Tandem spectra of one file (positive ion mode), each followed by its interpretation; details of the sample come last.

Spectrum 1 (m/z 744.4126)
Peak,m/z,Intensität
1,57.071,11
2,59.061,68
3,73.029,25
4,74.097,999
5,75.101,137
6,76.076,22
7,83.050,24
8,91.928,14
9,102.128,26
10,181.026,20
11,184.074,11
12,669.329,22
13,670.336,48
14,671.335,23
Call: By mass alone: 74.097 C4H12N+, 59.061 C2H7N2+. No confident formula. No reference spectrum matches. Observed at 4.3 min.

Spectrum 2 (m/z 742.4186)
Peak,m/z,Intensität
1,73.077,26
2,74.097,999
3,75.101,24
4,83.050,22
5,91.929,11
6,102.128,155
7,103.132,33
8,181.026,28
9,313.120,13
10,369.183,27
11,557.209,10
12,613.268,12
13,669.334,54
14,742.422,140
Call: By mass alone: 102.128 C6H16N+, 74.097 C4H12N+. No confident formula. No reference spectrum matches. Observed at 4.3 min.

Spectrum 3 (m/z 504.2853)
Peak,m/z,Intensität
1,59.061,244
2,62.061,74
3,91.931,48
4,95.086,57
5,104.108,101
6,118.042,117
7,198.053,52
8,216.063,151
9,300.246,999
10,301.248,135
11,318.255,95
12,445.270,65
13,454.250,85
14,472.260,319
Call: Precursor loses CH4O to 472.260. By mass alone: 104.108 C5H14NO+, 95.086 C7H11+, 62.061 C2H8NO+, 59.061 C2H7N2+. No confident formula. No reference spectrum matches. Observed at 4.3 min.

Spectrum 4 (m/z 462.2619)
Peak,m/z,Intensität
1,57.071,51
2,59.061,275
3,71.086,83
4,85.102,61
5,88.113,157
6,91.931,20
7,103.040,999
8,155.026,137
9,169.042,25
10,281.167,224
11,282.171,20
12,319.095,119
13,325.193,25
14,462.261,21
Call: Ion formula probably C23H41ClNO6+. Observed at 4.4 min.
Peak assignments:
57.071 C4H9+
71.086 C5H11+
85.102 C6H13+
103.040 C4H7O3+
155.026 C8H8ClO+
281.167 C17H26ClO+
319.095 C14H20ClO6+
462.261 C23H41ClNO6+ precursor
Possible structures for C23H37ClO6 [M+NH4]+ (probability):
CCCCCCCCCc1ccc(OCCOCCOCCOCC(=O)O)c(Cl)c1 (in silico): 0.12
something else: 0.88

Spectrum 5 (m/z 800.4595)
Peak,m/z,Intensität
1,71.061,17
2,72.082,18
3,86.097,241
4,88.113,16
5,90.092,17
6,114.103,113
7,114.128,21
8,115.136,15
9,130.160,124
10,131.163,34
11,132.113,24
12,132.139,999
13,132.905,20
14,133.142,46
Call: By mass alone: 132.139 C7H18NO+, 130.160 C8H20N+, 86.097 C5H12N+. No confident formula. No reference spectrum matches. Observed at 4.4 min.

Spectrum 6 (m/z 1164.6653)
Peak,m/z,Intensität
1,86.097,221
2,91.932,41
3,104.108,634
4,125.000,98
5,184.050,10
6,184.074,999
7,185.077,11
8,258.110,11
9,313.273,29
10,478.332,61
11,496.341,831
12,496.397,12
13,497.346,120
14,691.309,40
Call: By mass alone: 104.108 C5H14NO+, 86.097 C5H12N+. Possible markers: 104.108 (choline). No confident formula. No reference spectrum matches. Observed at 4.4 min.

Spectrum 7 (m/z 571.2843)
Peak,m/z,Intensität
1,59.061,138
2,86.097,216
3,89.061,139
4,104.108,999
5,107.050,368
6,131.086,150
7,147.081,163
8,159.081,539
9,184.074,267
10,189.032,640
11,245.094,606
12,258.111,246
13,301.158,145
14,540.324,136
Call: By mass alone: 131.086 C10H11+, 104.108 C5H14NO+, 89.061 C4H9O2+, 86.097 C5H12N+, 59.061 C2H7N2+. Possible markers: 104.108 (choline). No confident formula. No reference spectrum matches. Observed at 4.4 min.

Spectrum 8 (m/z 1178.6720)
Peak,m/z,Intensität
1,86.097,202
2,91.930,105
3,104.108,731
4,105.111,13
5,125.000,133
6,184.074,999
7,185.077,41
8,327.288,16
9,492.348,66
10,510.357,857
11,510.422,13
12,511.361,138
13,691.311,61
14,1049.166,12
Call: By mass alone: 104.108 C5H14NO+, 86.097 C5H12N+. Possible markers: 104.108 (choline). No confident formula. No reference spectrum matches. Observed at 4.4 min.

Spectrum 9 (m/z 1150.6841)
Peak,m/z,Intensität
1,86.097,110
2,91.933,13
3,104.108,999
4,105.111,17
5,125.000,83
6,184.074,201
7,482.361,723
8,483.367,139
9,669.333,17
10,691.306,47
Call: By mass alone: 104.108 C5H14NO+, 86.097 C5H12N+. Possible markers: 104.108 (choline). No confident formula. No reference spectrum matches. Observed at 4.4 min.

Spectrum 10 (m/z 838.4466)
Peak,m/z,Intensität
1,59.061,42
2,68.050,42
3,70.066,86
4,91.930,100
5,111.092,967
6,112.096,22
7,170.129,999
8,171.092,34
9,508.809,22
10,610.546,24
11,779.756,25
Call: By mass alone: 111.092 C6H11N2+, 70.066 C4H8N+. No confident formula. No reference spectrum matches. Observed at 4.4 min.

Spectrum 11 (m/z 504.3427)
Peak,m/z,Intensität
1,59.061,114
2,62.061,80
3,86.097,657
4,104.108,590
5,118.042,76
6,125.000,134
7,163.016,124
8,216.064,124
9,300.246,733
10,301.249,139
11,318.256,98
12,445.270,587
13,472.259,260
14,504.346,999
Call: Tentatively the lipid LPC O-16:0 (C24H52NO6P, [M+Na]+). Observed at 4.4 min.
Peak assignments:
62.061 C2H8NO+
86.097 C5H12N+
104.108 C5H14NO+
445.270 C21H43NaO6P+ (C3H9N lost)
504.346 C24H52NNaO6P+ precursor

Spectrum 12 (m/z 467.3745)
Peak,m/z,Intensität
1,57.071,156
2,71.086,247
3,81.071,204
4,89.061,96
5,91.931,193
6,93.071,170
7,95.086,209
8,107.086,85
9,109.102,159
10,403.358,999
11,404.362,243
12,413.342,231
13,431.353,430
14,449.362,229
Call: Ion formula probably C28H51O5+. This scan alone may not settle the call. Observed at 4.4 min.
Peak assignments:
57.071 C4H9+
71.086 C5H11+
81.071 C6H9+
93.071 C7H9+
95.086 C7H11+
107.086 C8H11+
109.102 C8H13+
403.358 C27H47O2+ (CH2O2 + H2O lost)
413.342 C28H45O2+ (3 H2O lost)
431.353 C28H47O3+ (2 H2O lost)
449.362 C28H49O4+ (H2O lost)

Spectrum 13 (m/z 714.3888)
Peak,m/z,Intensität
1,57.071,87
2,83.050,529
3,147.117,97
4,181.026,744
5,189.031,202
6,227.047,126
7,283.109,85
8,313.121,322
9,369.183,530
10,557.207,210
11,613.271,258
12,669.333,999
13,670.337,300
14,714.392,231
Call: Precursor loses C2H7N to 669.333. By mass alone: 57.071 C4H9+. No confident formula. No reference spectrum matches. Observed at 4.4 min.

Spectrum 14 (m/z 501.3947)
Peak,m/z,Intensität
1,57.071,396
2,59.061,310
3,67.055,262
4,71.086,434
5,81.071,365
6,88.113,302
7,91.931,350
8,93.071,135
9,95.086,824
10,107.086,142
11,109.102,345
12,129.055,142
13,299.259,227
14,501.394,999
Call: Ion formula C32H53O4+; adduct and structure open. This scan alone may not settle the call. Observed at 4.4 min.
Peak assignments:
57.071 C4H9+
67.055 C5H7+
71.086 C5H11+
81.071 C6H9+
93.071 C7H9+
95.086 C7H11+
107.086 C8H11+
109.102 C8H13+
129.055 C6H9O3+
299.259 C18H35O3+
501.394 C32H53O4+ precursor

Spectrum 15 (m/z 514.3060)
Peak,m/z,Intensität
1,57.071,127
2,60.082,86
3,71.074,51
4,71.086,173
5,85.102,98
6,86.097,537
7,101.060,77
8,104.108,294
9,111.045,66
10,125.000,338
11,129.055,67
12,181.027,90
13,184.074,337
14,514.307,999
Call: By mass alone: 104.108 C5H14NO+, 86.097 C5H12N+, 85.102 C6H13+, 71.086 C5H11+, 60.082 C3H10N+, 57.071 C4H9+. Possible markers: 104.108 (choline). Tentative formulas, best first: C23H50NO7P2+ (94% of fragment height). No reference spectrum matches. Observed at 4.4 min.

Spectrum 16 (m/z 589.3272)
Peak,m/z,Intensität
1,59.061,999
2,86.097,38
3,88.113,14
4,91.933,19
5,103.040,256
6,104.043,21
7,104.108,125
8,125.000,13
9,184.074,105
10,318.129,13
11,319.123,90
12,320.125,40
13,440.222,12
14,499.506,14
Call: By mass alone: 104.108 C5H14NO+, 103.040 C4H7O3+, 59.061 C2H7N2+. No confident formula. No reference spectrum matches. Observed at 4.4 min.

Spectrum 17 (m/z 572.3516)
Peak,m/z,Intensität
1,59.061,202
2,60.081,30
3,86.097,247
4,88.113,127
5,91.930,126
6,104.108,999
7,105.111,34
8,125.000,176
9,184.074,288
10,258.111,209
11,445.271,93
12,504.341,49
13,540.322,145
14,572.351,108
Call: Tentatively the lipid LPC O-20:2 (C28H56NO6P, [M+K]+). Observed at 4.5 min.
Peak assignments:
86.097 C5H12N+
88.113 C5H14N+
104.108 C5H14NO+
540.322 C27H52KNO5P+ (CH4O lost)
572.351 C28H56KNO6P+ precursor

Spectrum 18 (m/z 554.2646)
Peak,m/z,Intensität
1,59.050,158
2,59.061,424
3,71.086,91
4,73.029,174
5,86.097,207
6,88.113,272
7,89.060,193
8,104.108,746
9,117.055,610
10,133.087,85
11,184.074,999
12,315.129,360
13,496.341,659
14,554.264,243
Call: By mass alone: 117.055 C5H9O3+, 104.108 C5H14NO+, 89.060 C4H9O2+, 88.113 C5H14N+, 86.097 C5H12N+, 73.029 C3H5O2+, 71.086 C5H11+, 59.061 C2H7N2+, 59.050 C3H7O+. Possible markers: 104.108 (choline), 89.060 (polyethylene glycol unit). No confident formula. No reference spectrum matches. Observed at 4.5 min.

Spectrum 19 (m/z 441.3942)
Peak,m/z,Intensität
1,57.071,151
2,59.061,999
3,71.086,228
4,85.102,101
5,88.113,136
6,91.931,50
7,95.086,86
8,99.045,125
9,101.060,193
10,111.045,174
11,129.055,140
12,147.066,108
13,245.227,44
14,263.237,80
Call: Likely formula C27H52O4 ([M+H]+, ion C27H53O4+). Observed at 4.5 min.
Peak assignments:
57.071 C4H9+
71.086 C5H11+
85.102 C6H13+
95.086 C7H11+
99.045 C5H7O2+
101.060 C5H9O2+
111.045 C6H7O2+
129.055 C6H9O3+
147.066 C6H11O4+

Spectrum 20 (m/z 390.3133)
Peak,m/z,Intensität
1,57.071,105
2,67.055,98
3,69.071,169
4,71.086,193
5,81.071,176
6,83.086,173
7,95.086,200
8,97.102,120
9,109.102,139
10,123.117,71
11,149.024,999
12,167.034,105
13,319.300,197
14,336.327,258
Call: By mass alone: 123.117 C9H15+, 109.102 C8H13+, 97.102 C7H13+, 95.086 C7H11+, 83.086 C6H11+, 81.071 C6H9+, 71.086 C5H11+, 69.071 C5H9+, 67.055 C5H7+, 57.071 C4H9+. Tentative formulas, best first: C21H45NO3P+ (86% of fragment height). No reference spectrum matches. Observed at 4.5 min.

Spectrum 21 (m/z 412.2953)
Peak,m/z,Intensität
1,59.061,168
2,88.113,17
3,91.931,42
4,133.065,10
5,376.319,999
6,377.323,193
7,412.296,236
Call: Precursor loses HCl to 376.319. By mass alone: 59.061 C2H7N2+. No confident formula. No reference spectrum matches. Observed at 4.5 min.

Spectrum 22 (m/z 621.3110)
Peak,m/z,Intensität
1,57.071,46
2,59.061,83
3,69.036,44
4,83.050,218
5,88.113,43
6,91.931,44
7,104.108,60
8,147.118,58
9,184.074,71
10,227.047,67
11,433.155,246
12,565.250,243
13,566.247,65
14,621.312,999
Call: Ion formula probably C33H51O7P2+. Observed at 4.5 min.
Peak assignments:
57.071 C4H9+
83.050 C5H7O+
147.118 C11H15+
227.047 C10H12O4P+
433.155 C19H31O7P2+
565.250 C29H43O7P2+ (C4H8 lost)
621.312 C33H51O7P2+ precursor
Possible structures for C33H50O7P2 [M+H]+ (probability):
CC(C)(C)c1ccc(OP2OCC3(CO2)COP(=O)(Oc2ccc(C(C)(C)C)cc2C(C)(C)C)OC3)c(C(C)(C)C)c1: 0.30
something else: 0.70

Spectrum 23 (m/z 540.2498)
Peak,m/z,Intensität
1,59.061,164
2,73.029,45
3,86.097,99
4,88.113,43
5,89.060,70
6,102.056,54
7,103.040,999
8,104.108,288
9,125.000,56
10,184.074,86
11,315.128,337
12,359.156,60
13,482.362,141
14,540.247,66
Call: Ion formula probably C25H44Cl2NO7+. Observed at 4.5 min.
Peak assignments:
73.029 C3H5O2+
103.040 C4H7O3+
125.000 C3H6ClO3+
315.128 C17H25Cl2O+
359.156 C19H29Cl2O2+
540.247 C25H44Cl2NO7+ precursor

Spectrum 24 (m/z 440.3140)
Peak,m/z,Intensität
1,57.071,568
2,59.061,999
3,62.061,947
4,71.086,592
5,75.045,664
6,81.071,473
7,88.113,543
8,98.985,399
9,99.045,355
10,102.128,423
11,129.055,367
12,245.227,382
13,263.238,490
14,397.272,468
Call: Ion formula probably C21H47NO6P+. This scan alone may not settle the call. Observed at 4.5 min.
Peak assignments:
57.071 C4H9+
71.086 C5H11+
75.045 C3H7O2+
81.071 C6H9+
98.985 H4O4P+
99.045 C5H7O2+
129.055 C6H9O3+
245.227 C18H29+
263.238 C18H31O+
397.272 C19H42O6P+ (C2H5N lost)

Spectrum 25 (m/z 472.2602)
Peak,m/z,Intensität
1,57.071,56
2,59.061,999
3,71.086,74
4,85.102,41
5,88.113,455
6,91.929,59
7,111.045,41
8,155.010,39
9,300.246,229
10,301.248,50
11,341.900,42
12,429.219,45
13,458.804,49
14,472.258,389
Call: By mass alone: 88.113 C5H14N+, 71.086 C5H11+, 59.061 C2H7N2+, 57.071 C4H9+. No confident formula. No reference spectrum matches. Observed at 4.5 min.

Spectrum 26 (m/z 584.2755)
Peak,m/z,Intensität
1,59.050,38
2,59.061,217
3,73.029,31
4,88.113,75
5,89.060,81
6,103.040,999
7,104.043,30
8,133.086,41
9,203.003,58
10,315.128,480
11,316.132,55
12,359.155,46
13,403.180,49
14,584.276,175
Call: Ion formula probably C27H48Cl2NO8+. Observed at 4.6 min.
Peak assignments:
103.040 C4H7O3+
203.003 C9H9Cl2O+
315.128 C17H25Cl2O+
359.155 C19H29Cl2O2+
403.180 C21H33Cl2O3+
584.276 C27H48Cl2NO8+ precursor
Possible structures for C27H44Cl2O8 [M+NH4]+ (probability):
CCCCCCCCCc1cc(Cl)c(OCCOCCOCCOCCOCCOCC(=O)O)c(Cl)c1 (in silico): 0.08
CCCCCCCCCc1ccc(OCCOCCOCCOCCOCCOCC(=O)O)c(Cl)c1Cl (in silico): 0.03
something else: 0.89

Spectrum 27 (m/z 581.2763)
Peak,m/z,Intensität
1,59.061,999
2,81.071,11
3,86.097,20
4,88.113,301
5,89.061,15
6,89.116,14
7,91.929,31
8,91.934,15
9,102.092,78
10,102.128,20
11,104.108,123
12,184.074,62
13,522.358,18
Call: By mass alone: 104.108 C5H14NO+, 88.113 C5H14N+, 59.061 C2H7N2+. No confident formula. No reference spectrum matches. Observed at 4.6 min.

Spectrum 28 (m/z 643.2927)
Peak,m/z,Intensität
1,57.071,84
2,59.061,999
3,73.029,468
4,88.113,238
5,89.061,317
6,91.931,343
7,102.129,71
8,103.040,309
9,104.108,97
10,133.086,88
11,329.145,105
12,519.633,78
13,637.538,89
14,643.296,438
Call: By mass alone: 104.108 C5H14NO+, 103.040 C4H7O3+, 102.129 C6H16N+, 89.061 C4H9O2+, 88.113 C5H14N+, 73.029 C3H5O2+, 59.061 C2H7N2+, 57.071 C4H9+. Possible markers: 89.061 (polyethylene glycol unit). No confident formula. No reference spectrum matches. Observed at 4.6 min.

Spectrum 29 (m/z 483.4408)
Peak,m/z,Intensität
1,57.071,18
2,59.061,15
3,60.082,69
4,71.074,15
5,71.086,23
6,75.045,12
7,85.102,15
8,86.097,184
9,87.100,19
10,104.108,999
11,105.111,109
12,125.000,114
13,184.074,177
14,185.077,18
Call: By mass alone: 104.108 C5H14NO+, 86.097 C5H12N+, 60.082 C3H10N+. Possible markers: 104.108 (choline). No confident formula. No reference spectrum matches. Observed at 4.6 min.

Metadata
Species: Homo sapiens
MS platform: Q-Exactive
Preparation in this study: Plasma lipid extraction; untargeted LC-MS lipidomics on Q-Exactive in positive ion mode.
Run details: method: positive mode LC-MS, Q-Exactive; material: plasma; clinical group: normal control
Study: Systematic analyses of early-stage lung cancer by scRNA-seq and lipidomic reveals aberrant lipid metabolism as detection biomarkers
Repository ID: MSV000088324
